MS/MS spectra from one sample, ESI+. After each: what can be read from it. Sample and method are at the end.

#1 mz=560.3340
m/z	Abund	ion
104.1066	241	C5H14NO+
125.0002	64	C2H6O4P+
184.0725	999
185.0758	51
258.1081	45	C8H21NO6P+
542.3246	209	C28H49NO7P+ loss of H2O
543.3214	55
Annotation: C28H51NO8P+; most likely C28H50NO8P as [M+H]+. No structure assigned. Class: Glycerophospholipids. Estimated probability 0.99. Elutes at 5.4 min.

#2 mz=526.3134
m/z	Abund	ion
88.0403	63	C3H6NO2+
98.9846	77	H4O4P+
155.0097	147	C3H8O5P+
173.0200	116	C3H10O6P+
184.0722	990
185.0752	54
341.3037	999	C21H41O3+
342.3071	256
354.2994	101	C21H40NO3+
Annotation: A weak lead: LPS 18:0, C24H48NO9P, [M+H]+. Estimated probability 0.58. Elutes at 6.9 min.

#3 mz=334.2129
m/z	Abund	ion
98.0589	150	C5H8NO+
102.0927	156
123.1178	85	C9H15+
124.0755	585	C7H10NO+
145.0479	71
149.0587	117	C9H9O2+
164.1069	999	C10H14NO+
202.1073	107
249.1535	54
331.2203	88
Annotation: C18H28N3O3+; most likely C18H27N3O3 as [M+H]+. No structure assigned. Estimated probability 0.87. Elutes at 3.0 min.
Candidates for C18H27N3O3 [M+H]+, with the chance of each: O=C1CCCN1C=CCC(CCN1CCCC1=O)N1CCCC1=O (in silico): 7% | O=C1CCCN1C1CC(N2CCCC2=O)CC(N2CCCC2=O)C1 (in silico): 3% | not listed: 90%

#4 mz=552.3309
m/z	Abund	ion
104.1078	263	C5H14NO+
184.0729	999
185.0750	51
534.3194	78	C26H49NO8P+ loss of H2O
552.3265	177	C26H51NO9P+ precursor
Annotation: A weak lead: LPC 18:2;O2, C26H50NO9P, [M+H]+. Estimated probability 0.89. Elutes at 4.8 min.

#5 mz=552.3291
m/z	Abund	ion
86.0971	57	C5H12N+
104.1068	126	C5H14NO+
184.0721	999
412.2104	47	C17H35NO8P+
532.2974	51
534.3156	52	C26H49NO8P+ loss of H2O
550.3118	173
Annotation: A weak lead: LPC 18:2;O2, C26H50NO9P, [M+H]+. Estimated probability 0.88. Elutes at 4.8 min.

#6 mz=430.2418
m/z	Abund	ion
84.0807	47	C5H10N+ tetrahydropyridinium (piperidine type)
99.0442	44	C5H7O2+
102.0917	43	C5H12NO+
115.0392	129	C5H7O3+
123.1166	140	C9H15+
159.0643	317	C7H11O4+
216.1217	999	C10H18NO4+
217.1248	123
242.1368	95	C12H20NO4+
430.2431	133	C21H36NO8+ precursor
Annotation: [M+H]+ of C21H35NO8, probably COC(=O)CCC(=O)OCCN1C(C)(C)CC(OC(=O)CCC(=O)OC)CC1(C)C. Class: Carboxylic acids and derivatives. Estimated probability 0.78. Elutes at 3.4 min.
Candidates for C21H35NO8 [M+H]+, with the chance of each: COC(=O)CCC(=O)OCCN1C(C)(C)CC(OC(=O)CCC(=O)OC)CC1(C)C: 78% | not listed: 22%

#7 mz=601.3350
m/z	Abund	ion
155.0100	164	C3H8O5P+
173.0198	42	C3H10O6P+
341.3037	999	C21H41O3+
342.3070	257
Annotation: Likely the lipid LPI 18:0 (C27H53O12P, [M+H]+). Estimated probability 0.78. Elutes at 6.8 min.

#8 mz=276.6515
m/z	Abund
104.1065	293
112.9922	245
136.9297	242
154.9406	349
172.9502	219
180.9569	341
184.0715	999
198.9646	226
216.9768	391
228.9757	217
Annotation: No annotation. Elutes at 6.4 min.

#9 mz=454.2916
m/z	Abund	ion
81.0711	81
184.0731	185
255.2309	999	C16H31O2+
256.2318	239
257.2424	80
280.2628	139	C18H34NO+
311.2565	388	C19H35O3+
312.2618	84
313.2721	697	C19H37O3+
314.2750	133
Annotation: Ion formula C21H45NO7P+; adduct and structure open. Class: Glycerophospholipids. A better scan would help confirm this. Estimated probability 0.98. Elutes at 6.3 min.

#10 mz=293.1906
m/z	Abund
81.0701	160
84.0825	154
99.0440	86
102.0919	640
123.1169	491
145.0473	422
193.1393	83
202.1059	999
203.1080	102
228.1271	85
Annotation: Small ions: 123.1169 C9H15+, 81.0701 C6H9+. Elutes at 2.6 min.

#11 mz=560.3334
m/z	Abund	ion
104.1075	290	C5H14NO+
184.0728	999
185.0745	99
375.2492	40
499.2394	49
542.3240	158	C28H49NO7P+ loss of H2O
543.3270	56
544.3387	119
545.3459	45
Annotation: C28H51NO8P+; most likely C28H50NO8P as [M+H]+. No structure assigned. Class: Glycerophospholipids. Estimated probability 0.98. Elutes at 5.5 min.

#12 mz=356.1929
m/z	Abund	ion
164.1062	75	C10H14NO+
165.1130	17
244.1163	17
271.1406	368	C14H20N2NaO2+ loss of C4H7NO
272.1431	34
356.1924	999	C18H27N3NaO3+ precursor
Annotation: C18H27N3NaO3+; most likely C18H27N3O3 as [M+Na]+. No structure assigned. Another ion of the same compound would help confirm this. Estimated probability 0.85. Elutes at 3.0 min.

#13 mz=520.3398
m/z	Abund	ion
86.0982	82
104.1078	238	C5H14NO+
146.9815	482
184.0725	999
313.2732	426	C19H37O3+
314.2769	85
459.2476	308
460.2511	73
518.3215	128
520.3392	195	C26H51NO7P+ precursor
Annotation: A weak lead: LPC 18:2, C26H50NO7P, [M+H]+. Estimated probability 0.54. Elutes at 6.3 min.

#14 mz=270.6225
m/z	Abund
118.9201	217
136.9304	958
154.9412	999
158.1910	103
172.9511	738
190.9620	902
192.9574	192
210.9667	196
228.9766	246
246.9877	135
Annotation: Likely inorganic or metal-containing ion. Estimated probability 0.80. Elutes at 6.1 min.

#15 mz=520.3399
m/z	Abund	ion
86.0975	53	C5H12N+
104.1076	222	C5H14NO+
125.0002	52	C2H6O4P+
146.9812	110
184.0725	999
185.0754	49
313.2733	105	C19H37O3+
339.2877	60	C21H39O3+
459.2469	60
520.3397	224	C26H51NO7P+ precursor
Annotation: A weak lead: LPC 18:2, C26H50NO7P, [M+H]+. Estimated probability 0.54. Elutes at 6.3 min.

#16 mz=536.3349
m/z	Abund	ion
104.1075	118	C5H14NO+
124.9999	100	C2H6O4P+
184.0721	999
185.0764	81
258.1083	67	C8H21NO6P+
536.3306	295	C26H51NO8P+ precursor
Annotation: Likely the lipid PC 18:1 (C26H50NO8P, [M+H]+). Estimated probability 0.88. Elutes at 5.6 min.

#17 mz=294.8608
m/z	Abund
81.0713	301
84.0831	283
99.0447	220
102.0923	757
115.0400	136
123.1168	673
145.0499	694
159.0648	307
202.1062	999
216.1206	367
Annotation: No annotation. Elutes at 3.1 min.

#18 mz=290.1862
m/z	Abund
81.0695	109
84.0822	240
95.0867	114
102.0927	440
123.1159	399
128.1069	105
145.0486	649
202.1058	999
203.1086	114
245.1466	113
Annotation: Small ions: 95.0867 C7H11+, 81.0695 C6H9+. Elutes at 2.9 min.

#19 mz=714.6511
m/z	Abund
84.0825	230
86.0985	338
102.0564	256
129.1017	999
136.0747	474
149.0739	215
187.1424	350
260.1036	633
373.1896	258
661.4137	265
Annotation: No confident match or formula. Elutes at 3.9 min.

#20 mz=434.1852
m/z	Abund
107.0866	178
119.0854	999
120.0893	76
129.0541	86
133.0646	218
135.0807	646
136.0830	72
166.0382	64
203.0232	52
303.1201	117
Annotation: Small ions: 119.0854 C9H11+, 107.0866 C8H11+. Elutes at 5.7 min.

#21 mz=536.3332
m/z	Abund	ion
86.0978	58
104.1078	137	C5H14NO+
125.0007	63	C2H6O4P+
184.0723	999
185.0768	78
518.3257	205	C26H49NO7P+ loss of H2O
519.3313	87
Annotation: C26H51NO8P+; most likely C26H50NO8P as [M+H]+. No structure assigned. Class: Glycerophospholipids. Estimated probability 0.79. Elutes at 5.2 min.

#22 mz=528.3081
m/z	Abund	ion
98.9855	164
155.0105	253	C3H8O5P+
173.0200	172	C3H10O6P+
184.0718	352
339.2888	294	C21H39O3+
340.2918	999
341.2971	186
387.2884	806	C25H39O3+
388.2919	340
475.2154	229
Annotation: Ion formula C27H47NO7P+; adduct and structure open. Class: Glycerophospholipids. Estimated probability 1.00. Elutes at 6.5 min.

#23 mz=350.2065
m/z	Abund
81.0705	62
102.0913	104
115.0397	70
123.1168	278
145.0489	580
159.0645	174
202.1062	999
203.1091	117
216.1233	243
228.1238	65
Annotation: Small ions: 123.1168 C9H15+, 81.0705 C6H9+. Candidate ion formulas, none certain: C18H28N3O4+ (score 0.38, explains 83%). Elutes at 3.2 min.

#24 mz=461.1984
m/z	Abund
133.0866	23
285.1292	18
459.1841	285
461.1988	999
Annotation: Candidate ion formulas, none certain: C25H33O6S+ (score 0.38, explains 100%). Elutes at 3.1 min.

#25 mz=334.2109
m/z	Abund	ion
81.0715	69
98.0606	98	C5H8NO+
102.0929	191
123.1164	65	C9H15+
124.0753	606	C7H10NO+
145.0477	94
164.1059	999	C10H14NO+
165.1082	103
202.1057	160
249.1552	87
Annotation: C18H28N3O3+; most likely C18H27N3O3 as [M+H]+. No structure assigned. Estimated probability 0.88. Elutes at 3.0 min.
Candidates for C18H27N3O3 [M+H]+, with the chance of each: O=C1CCCN1C=CCC(CCN1CCCC1=O)N1CCCC1=O (in silico): 7% | O=C1CCCN1C1CC(N2CCCC2=O)CC(N2CCCC2=O)C1 (in silico): 3% | not listed: 90%

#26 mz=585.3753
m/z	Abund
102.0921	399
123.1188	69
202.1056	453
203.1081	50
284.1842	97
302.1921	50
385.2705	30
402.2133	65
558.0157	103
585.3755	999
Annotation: C30H53N2O9+; most likely C30H52N2O9 as [M+H]+. No structure assigned. Elutes at 2.6 min.

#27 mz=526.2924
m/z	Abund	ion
131.0850	113	C10H11+
184.0724	260
195.0013	117
354.2780	189
361.2731	120	C23H37O3+
385.2739	999	C25H37O3+
386.2775	291
481.2328	909	C25H38O7P+ loss of C2H7N
482.2354	166
524.2744	109
Annotation: Best ion formula, uncertain: C27H45NO7P+. Class: Glycerophospholipids. Estimated probability 0.84. Elutes at 6.2 min.

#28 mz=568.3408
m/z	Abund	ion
86.0981	54
104.1078	215	C5H14NO+
146.9816	56
173.0205	58	C3H10O6P+
184.0721	999
185.0746	71
385.2716	91
507.2455	216
508.2478	53
568.3397	121	C30H51NO7P+ precursor
Annotation: Likely the lipid LPC 22:6 (C30H50NO7P, [M+H]+). Estimated probability 0.82. Elutes at 6.3 min.

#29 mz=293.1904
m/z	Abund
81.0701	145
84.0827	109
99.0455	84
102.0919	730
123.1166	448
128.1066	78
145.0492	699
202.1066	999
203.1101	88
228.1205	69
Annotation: Small ions: 123.1166 C9H15+, 102.0919 C5H12NO+, 81.0701 C6H9+. Elutes at 2.6 min.

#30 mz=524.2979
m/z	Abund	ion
104.1075	217	C5H14NO+
124.9996	45	C2H6O4P+
184.0724	999
185.0754	53
339.2888	60	C21H39O3+
504.3433	42
522.3557	248
Annotation: C24H47NO9P+; most likely C24H46NO9P as [M+H]+. No structure assigned. Class: Glycerophospholipids. Estimated probability 0.94. Elutes at 6.5 min.

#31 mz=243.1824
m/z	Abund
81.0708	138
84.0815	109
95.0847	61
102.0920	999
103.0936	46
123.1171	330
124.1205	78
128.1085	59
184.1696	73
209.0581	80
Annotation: Small ions: 123.1171 C9H15+, 102.0920 C5H12NO+, 84.0815 C5H10N+, 81.0708 C6H9+. Candidate ion formulas, none certain: C11H23N4O2+ (score 0.09, explains 75%). Elutes at 1.6 min.

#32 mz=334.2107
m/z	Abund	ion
98.0609	136	C5H8NO+
124.0755	621	C7H10NO+
125.0790	58
136.1124	57	C9H14N+
164.1060	999	C10H14NO+
165.1096	95
209.1280	61	C11H17N2O2+
Annotation: C18H28N3O3+; most likely C18H27N3O3 as [M+H]+. No structure assigned. Estimated probability 0.90. Elutes at 3.1 min.
Candidates for C18H27N3O3 [M+H]+, with the chance of each: O=C1CCCN1C=CCC(CCN1CCCC1=O)N1CCCC1=O (in silico): 7% | O=C1CCCN1C1CC(N2CCCC2=O)CC(N2CCCC2=O)C1 (in silico): 3% | not listed: 90%

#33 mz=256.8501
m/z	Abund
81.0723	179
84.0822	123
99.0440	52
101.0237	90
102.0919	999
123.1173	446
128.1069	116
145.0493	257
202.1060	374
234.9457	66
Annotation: No annotation. Elutes at 2.7 min.

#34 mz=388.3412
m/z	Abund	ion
88.0766	53	C4H10NO+
114.0916	103	C6H12NO+
132.1016	858	C6H14NO2+
133.1044	57
150.1120	84	C6H16NO3+
283.2616	999	C18H35O2+
284.2655	188
388.3409	208	C22H46NO4+ precursor
Annotation: [M+H]+ of C22H45NO4; probably 2-[bis(2-hydroxyethyl)amino]ethyl hexadecanoate, CCCCCCCCCCCCCCCC(=O)OCCN(CCO)CCO or a near isomer. Class: Fatty Acyls. Estimated probability 0.71. Elutes at 6.7 min.
Candidates for C22H45NO4 [M+H]+, with the chance of each: 2-[bis(2-hydroxyethyl)amino]ethyl hexadecanoate, CCCCCCCCCCCCCCCC(=O)OCCN(CCO)CCO: 71% | not listed: 29%

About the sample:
Source: Mus musculus
MS platform: impact
Preparation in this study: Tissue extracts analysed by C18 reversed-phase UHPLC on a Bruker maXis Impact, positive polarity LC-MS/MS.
Sample metadata: treatment: GBS colonization; method: C18 RP-UHPLC positive maXis Impact; material: uterus
Keywords: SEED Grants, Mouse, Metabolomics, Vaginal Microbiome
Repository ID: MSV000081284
